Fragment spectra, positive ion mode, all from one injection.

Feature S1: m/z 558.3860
strong (>30%): 117.0910 [C6H13O2+] 145.0859 [C7H13O3+] 131.0703 [C6H11O3+] 175.1329 [C9H19O3+]
medium (5-30%): 233.1749 [C12H25O4+] 115.0754 [C6H11O2+] 87.0442 [C4H7O2+] 189.1122 [C9H17O4+]
weak (<5%): 103.0753 [C5H11O2+] 99.0804 [C6H11O+] 101.0961 [C6H13O+] 291.2168 447.3473 541.3978
Assignment: Tentative composition C26H56NO11+. Retention 503 s.

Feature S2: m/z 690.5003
strong (>30%): 131.0703 [C6H11O3+] 103.0754 [C5H11O2+] 117.0911 [C6H13O2+] 89.0598 [C4H9O2+] 115.0754 [C6H11O2+] 133.0860 [C6H13O3+]
medium (5-30%): 147.1015 [C7H15O3+] 161.1173 [C8H17O3+] 101.0598 [C5H9O2+] 117.0546 [C5H9O3+] 75.0444 [C3H7O2+] 173.1172 [C9H17O3+] 145.0862 [C7H13O3+] 191.1274 [C9H19O4+] 175.1327 [C9H19O3+] 99.0805 [C6H11O+] 87.0442 [C4H7O2+] 205.1438 [C10H21O4+] 113.0599 [C6H9O2+] 97.0651 [C6H9O+] 219.1585 [C11H23O4+] 249.1705 [C12H25O5+]
Assignment: C33H72NO13+; most likely C33H68O13 as [M+NH4]+. No structure assigned. Retention 505 s.

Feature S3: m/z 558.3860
strong (>30%): 117.0910 [C6H13O2+] 131.0703 [C6H11O3+] 145.0859 [C7H13O3+] 175.1329 [C9H19O3+]
medium (5-30%): 233.1749 [C12H25O4+] 115.0754 [C6H11O2+] 87.0441 [C4H7O2+]
weak (<5%): 189.1122 [C9H17O4+] 103.0754 [C5H11O2+] 99.0805 [C6H11O+] 101.0961 291.2166 175.0978 117.0548 541.3965 447.3465 89.0597
Assignment: Tentative composition C26H56NO11+. Retention 509 s.

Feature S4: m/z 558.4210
strong (>30%): 131.0703 [C6H11O3+] 117.0910 [C6H13O2+] 145.0860 [C7H13O3+]
medium (5-30%): 175.1330 [C9H19O3+] 115.0754 [C6H11O2+] 233.1750 [C12H25O4+] 87.0442 [C4H7O2+] 117.0547 [C5H9O3+]
weak (<5%): 103.0754 [C5H11O2+] 189.1122 [C9H17O4+] 175.0970 99.0805 101.0961 161.1172
Assignment: Tentatively PPG (9), CC(O)COC(C)COC(C)COC(C)COC(C)COC(C)COC(C)COC(C)COC(C)CO or a related isomer (C27H56O10, [M+NH4]+). Retention 511 s.
Chance of each structure for C27H56O10 [M+NH4]+: PPG (9), CC(O)COC(C)COC(C)COC(C)COC(C)COC(C)COC(C)COC(C)COC(C)CO, p=0.48 | not listed, p=0.52

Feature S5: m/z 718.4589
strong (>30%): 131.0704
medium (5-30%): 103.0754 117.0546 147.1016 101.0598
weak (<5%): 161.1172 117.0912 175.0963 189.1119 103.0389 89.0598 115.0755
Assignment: Candidate ion formulas, none certain: C33H68NO15+, score 0.59. Top candidate: [M+NH4]+ of C33H64O15. Under C33H68NO15+: fragments: 161.1172 C8H17O3+, 147.1016 C7H15O3+, 131.0704 C6H11O3+, 117.0912 C6H13O2+, 117.0546 C5H9O3+, 103.0754 C5H11O2+, 101.0598 C5H9O2+. Retention 521 s.

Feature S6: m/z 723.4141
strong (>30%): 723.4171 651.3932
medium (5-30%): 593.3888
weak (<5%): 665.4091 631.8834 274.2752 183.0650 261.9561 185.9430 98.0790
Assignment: Not annotated. Retention 522 s.

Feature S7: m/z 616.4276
strong (>30%): 131.0704 [C6H11O3+] 117.0547 [C5H9O3+] 145.0860 [C7H13O3+]
medium (5-30%): 117.0911 [C6H13O2+] 87.0441 [C4H7O2+] 175.0967 [C8H15O4+] 189.1124 [C9H17O4+] 103.0755 [C5H11O2+]
weak (<5%): 175.1330 [C9H19O3+] 103.0390 101.0598 115.0753 89.0598 233.1385
Assignment: C29H62NO12+; most likely C29H58O12 as [M+NH4]+. No structure assigned. Retention 525 s.

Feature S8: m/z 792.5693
strong (>30%): 115.0756 [C6H11O2+] 133.0860 [C6H13O3+] 173.1176 [C9H17O3+] 103.0754 [C5H11O2+] 117.0913 [C6H13O2+] 75.0443 [C3H7O2+] 131.0703 [C6H11O3+] 113.0597 [C6H9O2+] 99.0806 [C6H11O+] 97.0650 [C6H9O+] 191.1278 [C9H19O4+]
medium (5-30%): 175.1332 [C9H19O3+] 117.0548 [C5H9O3+] 101.0597 [C5H9O2+] 231.1593 [C12H23O4+] 161.1175 [C8H17O3+] 249.1695 [C12H25O5+] 147.1019 [C7H15O3+] 87.0443 [C4H7O2+] 447.3498 89.0597 [C4H9O2+] 774.4304
Assignment: Tentative composition C38H82NO15+. Retention 532 s.

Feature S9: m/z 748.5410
strong (>30%): 131.0704 [C6H11O3+] 115.0755 [C6H11O2+] 133.0860 [C6H13O3+] 117.0911 [C6H13O2+] 103.0755 [C5H11O2+] 173.1175 [C9H17O3+] 75.0444 [C3H7O2+] 191.1279 [C9H19O4+] 89.0599 [C4H9O2+] 99.0805 [C6H11O+] 161.1176 [C8H17O3+]
medium (5-30%): 101.0599 [C5H9O2+] 113.0596 [C6H9O2+] 145.0862 [C7H13O3+] 175.1333 [C9H19O3+] 97.0648 [C6H9O+] 249.1692 [C12H25O5+] 117.0544 [C5H9O3+] 87.0442 [C4H7O2+] 147.1015 [C7H15O3+] 219.1593 [C11H23O4+] 231.1590 [C12H23O4+]
Assignment: C36H78NO14+; most likely C36H74O14 as [M+NH4]+. No structure assigned. Retention 535 s.

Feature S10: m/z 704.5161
strong (>30%): 131.0703 [C6H11O3+] 117.0911 [C6H13O2+] 103.0754 [C5H11O2+] 145.0862 [C7H13O3+] 115.0755 [C6H11O2+]
medium (5-30%): 161.1173 [C8H17O3+] 101.0599 [C5H9O2+] 175.1330 [C9H19O3+] 87.0443 [C4H7O2+] 133.0858 [C6H13O3+] 89.0597 [C4H9O2+] 173.1175 [C9H17O3+] 219.1597 [C11H23O4+] 99.0806 [C6H11O+] 147.1015 [C7H15O3+] 117.0547 [C5H9O3+] 97.0648 [C6H9O+] 161.0810 [C7H13O4+] 75.0444 [C3H7O2+] 103.0392 [C4H7O3+] 189.1116 [C9H17O4+]
weak (<5%): 113.0597 [C6H9O2+]
Assignment: Tentative composition C34H74NO13+. Retention 536 s.

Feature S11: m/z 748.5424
strong (>30%): 131.0704 [C6H11O3+] 103.0754 [C5H11O2+] 117.0912 [C6H13O2+] 133.0860 [C6H13O3+] 115.0756 [C6H11O2+] 173.1172 [C9H17O3+] 75.0444 [C3H7O2+]
medium (5-30%): 101.0600 [C5H9O2+] 145.0860 [C7H13O3+] 161.1173 [C8H17O3+] 191.1277 [C9H19O4+] 99.0804 [C6H11O+] 89.0597 [C4H9O2+] 113.0598 [C6H9O2+] 147.1017 [C7H15O3+] 97.0646 [C6H9O+] 175.1329 [C9H19O3+] 249.1702 [C12H25O5+] 87.0442 [C4H7O2+] 117.0546 [C5H9O3+] 231.1594 [C12H23O4+] 307.2123 [C15H31O6+]
Assignment: C36H78NO14+; most likely C36H74O14 as [M+NH4]+. No structure assigned. Retention 537 s.

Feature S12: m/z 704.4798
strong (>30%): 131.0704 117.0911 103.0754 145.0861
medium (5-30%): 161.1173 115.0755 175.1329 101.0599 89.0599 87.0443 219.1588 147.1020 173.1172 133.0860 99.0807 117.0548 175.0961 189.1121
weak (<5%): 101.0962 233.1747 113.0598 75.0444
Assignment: Candidate ion formulas, none certain: C33H70NO14+, score 0.32. Fragments with one fitting formula: 173.1172 C9H17O3+, 161.1173 C8H17O3+, 147.1020 C7H15O3+, 145.0861 C7H13O3+, 133.0860 C6H13O3+, 131.0704 C6H11O3+, 117.0911 C6H13O2+, 117.0548 C5H9O3+, 115.0755 C6H11O2+, 103.0754 C5H11O2+, 101.0599 C5H9O2+, 99.0807 C6H11O+, 89.0599 C4H9O2+, 87.0443 C4H7O2+. Retention 538 s.

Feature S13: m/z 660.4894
strong (>30%): 131.0704 [C6H11O3+] 117.0911 [C6H13O2+] 145.0860 [C7H13O3+] 103.0754 [C5H11O2+]
medium (5-30%): 175.1330 [C9H19O3+] 115.0755 [C6H11O2+] 161.1173 [C8H17O3+] 87.0442 [C4H7O2+] 101.0598 [C5H9O2+] 189.1125 [C9H17O4+] 233.1746 [C12H25O4+] 219.1591 [C11H23O4+] 99.0807 [C6H11O+]
weak (<5%): 101.0961 97.0650 447.3433 89.0598 161.0812 85.0650 117.0548 147.1018 87.0806
Assignment: C32H70NO12+; most likely C32H66O12 as [M+NH4]+. No structure assigned. Retention 540 s.

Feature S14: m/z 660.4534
strong (>30%): 131.0704 [C6H11O3+] 117.0911 [C6H13O2+] 145.0860 [C7H13O3+]
medium (5-30%): 103.0754 [C5H11O2+] 175.1330 [C9H19O3+] 115.0753 [C6H11O2+] 161.1173 [C8H17O3+] 87.0442 [C4H7O2+] 101.0598 [C5H9O2+] 233.1751 [C12H25O4+] 189.1122 [C9H17O4+] 219.1593 [C11H23O4+] 99.0805 [C6H11O+]
weak (<5%): 101.0961 97.0651 447.3484 89.0597 147.1016 117.0545 277.2018 161.0811 175.0969
Assignment: C31H66NO13+; most likely C31H62O13 as [M+NH4]+. No structure assigned. A better scan would help confirm this. Retention 540 s.

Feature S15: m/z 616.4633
strong (>30%): 131.0703 [C6H11O3+]
medium (5-30%): 145.0859 [C7H13O3+] 117.0910 [C6H13O2+] 117.0546 [C5H9O3+] 175.1330 [C9H19O3+]
weak (<5%): 103.0754 [C5H11O2+] 175.0965 87.0441 189.1122 115.0754
Assignment: [M+NH4]+ of C30H62O11; best candidate, uncertain: PPG (10), CC(O)COC(C)COC(C)COC(C)COC(C)COC(C)COC(C)COC(C)COC(C)COC(C)CO. Retention 553 s.
Chance of each structure for C30H62O11 [M+NH4]+: PPG (10), CC(O)COC(C)COC(C)COC(C)COC(C)COC(C)COC(C)COC(C)COC(C)COC(C)CO, p=0.53 | not listed, p=0.47

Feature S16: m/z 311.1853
strong (>30%): 209.1169 [C12H17O3+] 237.1118 [C13H17O4+]
medium (5-30%): 255.1223 [C13H19O5+] 153.0544 [C8H9O3+] 191.1064 [C12H15O2+] 293.1743 [C17H25O4+]
weak (<5%): 111.0439 [C6H7O2+] 181.0493 [C9H9O4+] 311.1852 [C17H27O5+ (precursor)] 181.1220
Assignment: C17H27O5+; most likely C17H26O5 as [M+H]+. No structure assigned. Retention 554 s.

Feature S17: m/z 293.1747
strong (>30%): 237.1121 [C13H17O4+] 209.1172 [C12H17O3+] 293.1732 [C17H25O4+ (precursor)]
medium (5-30%): 181.0495 [C9H9O4+] 191.1066 [C12H15O2+] 275.2004 153.0546 [C8H9O3+] 219.1014 [C13H15O3+] 275.1639 [C17H23O3+] 109.1011 [C8H13+] 119.0854 [C9H11+] 123.0802 [C8H11O+] 121.1012 [C9H13+] 159.1171 [C12H15+] 133.1010 [C10H13+] 95.0855 [C7H11+] 145.1014 [C11H13+] 233.1532 [C15H21O2+] 235.0939 247.1688 [C16H23O2+] 109.0647 [C7H9O+] 107.0855 [C8H11+]
Assignment: Ion formula C17H25O4+; adduct and structure open. A better scan would help confirm this. Retention 556 s.

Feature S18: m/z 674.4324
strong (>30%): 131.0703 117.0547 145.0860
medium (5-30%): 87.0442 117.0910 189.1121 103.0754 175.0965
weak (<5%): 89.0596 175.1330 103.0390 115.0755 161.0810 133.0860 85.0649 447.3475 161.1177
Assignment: Candidate ion formulas, none certain: C31H64NO14+, score 0.50. Top candidate: [M+NH4]+ of C31H60O14. Under C31H64NO14+: fragments: 189.1121 C9H17O4+, 175.1330 C9H19O3+, 175.0965 C8H15O4+, 145.0860 C7H13O3+, 131.0703 C6H11O3+, 117.0910 C6H13O2+, 117.0547 C5H9O3+, 115.0755 C6H11O2+, 103.0754 C5H11O2+, 103.0390 C4H7O3+, 89.0596 C4H9O2+, 87.0442 C4H7O2+. Retention 558 s.

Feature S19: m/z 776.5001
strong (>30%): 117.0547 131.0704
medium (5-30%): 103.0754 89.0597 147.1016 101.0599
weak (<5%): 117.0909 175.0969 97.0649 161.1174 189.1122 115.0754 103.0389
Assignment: Fragments with one fitting formula: 147.1016 C7H15O3+, 131.0704 C6H11O3+, 117.0547 C5H9O3+, 103.0754 C5H11O2+, 101.0599 C5H9O2+, 89.0597 C4H9O2+. Retention 559 s.

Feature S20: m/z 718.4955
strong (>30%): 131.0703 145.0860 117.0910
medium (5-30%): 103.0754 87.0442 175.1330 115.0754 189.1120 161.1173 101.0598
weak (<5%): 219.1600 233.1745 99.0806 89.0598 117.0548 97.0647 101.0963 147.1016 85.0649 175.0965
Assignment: Candidate ion formulas, none certain: C34H72NO14+, score 0.28. Fragments with one fitting formula: 161.1173 C8H17O3+, 145.0860 C7H13O3+, 131.0703 C6H11O3+, 117.0910 C6H13O2+, 115.0754 C6H11O2+, 103.0754 C5H11O2+, 101.0598 C5H9O2+, 87.0442 C4H7O2+. Retention 569 s.

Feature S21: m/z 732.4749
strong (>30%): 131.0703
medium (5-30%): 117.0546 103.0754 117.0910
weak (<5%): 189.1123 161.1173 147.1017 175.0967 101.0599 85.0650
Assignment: Candidate ion formulas, none certain: C34H70NO15+, score 0.59; C45H67NO5P+, score 0.09. Top candidate: [M+NH4]+ of C34H66O15. Under C34H70NO15+: assigned ions: 189.1123 C9H17O4+, 131.0703 C6H11O3+, 117.0910 C6H13O2+, 117.0546 C5H9O3+, 103.0754 C5H11O2+. Retention 572 s.

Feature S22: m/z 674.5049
strong (>30%): 131.0703 [C6H11O3+] 145.0859 [C7H13O3+]
medium (5-30%): 117.0910 [C6H13O2+] 175.1329 [C9H19O3+] 87.0442 [C4H7O2+]
weak (<5%): 189.1121 [C9H17O4+] 115.0754 [C6H11O2+] 103.0754 [C5H11O2+] 117.0547 233.1746 175.0969
Assignment: [M+NH4]+ of C33H68O12; best candidate, uncertain: PPG (11), CC(O)COC(C)COC(C)COC(C)COC(C)COC(C)COC(C)COC(C)COC(C)COC(C)COC(C)CO. Retention 576 s.
Chance of each structure for C33H68O12 [M+NH4]+: PPG (11), CC(O)COC(C)COC(C)COC(C)COC(C)COC(C)COC(C)COC(C)COC(C)COC(C)COC(C)CO, p=0.69 | not listed, p=0.31

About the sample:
Source given for the study: environmental samples
MS platform: Q Exactive
Study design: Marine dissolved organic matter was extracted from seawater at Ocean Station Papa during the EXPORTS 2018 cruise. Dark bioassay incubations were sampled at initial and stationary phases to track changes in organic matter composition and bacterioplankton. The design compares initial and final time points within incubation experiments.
Setting: dark incubation experiment
Material: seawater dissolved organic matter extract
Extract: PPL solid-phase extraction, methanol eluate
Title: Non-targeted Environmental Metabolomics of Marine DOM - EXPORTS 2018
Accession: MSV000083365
